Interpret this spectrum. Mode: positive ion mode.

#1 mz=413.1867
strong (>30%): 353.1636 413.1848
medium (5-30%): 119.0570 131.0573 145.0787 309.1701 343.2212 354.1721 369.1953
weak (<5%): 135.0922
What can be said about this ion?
Likely formula C26H24N2O3 ([M+H]+, ion C26H25N2O3+). Retention 3.7 min.
Assigned peaks: m/z 135.0922 C8H11N2+; m/z 353.1636 C24H21N2O+ (loss of C2H4O2); m/z 354.1721 C24H22N2O+•; m/z 369.1953 C25H25N2O+ (loss of CO2); m/z 413.1848 C26H25N2O3+ (precursor)
Structure candidates for C26H24N2O3 [M+H]+, most likely first: CCn1c2ccc(C(=O)c3ccccc3C)cc2c2cc(C(C)=NOC(C)=O)ccc21 (8%); O=C(O)CCc1c(C=C2C(=O)Nc3cc(-c4ccccc4)ccc32)[nH]c2c1CCCC2 (3%); other (89%)

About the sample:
Organism or sample type: Sarcophyton glaucum
Instrument: maXis
Study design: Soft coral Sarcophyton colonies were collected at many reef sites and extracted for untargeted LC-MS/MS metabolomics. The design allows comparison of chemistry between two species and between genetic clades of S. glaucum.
Extract: dichloromethane-methanol (1:1)
Method: C18 reverse phase, ESI positive, maXis
Latitude and longitude as deposited: 7.54 N, 134.47 E
Material: soft coral tissue, dried
Genotype: clade F
Project: Sarcophyton coral samples from Palau
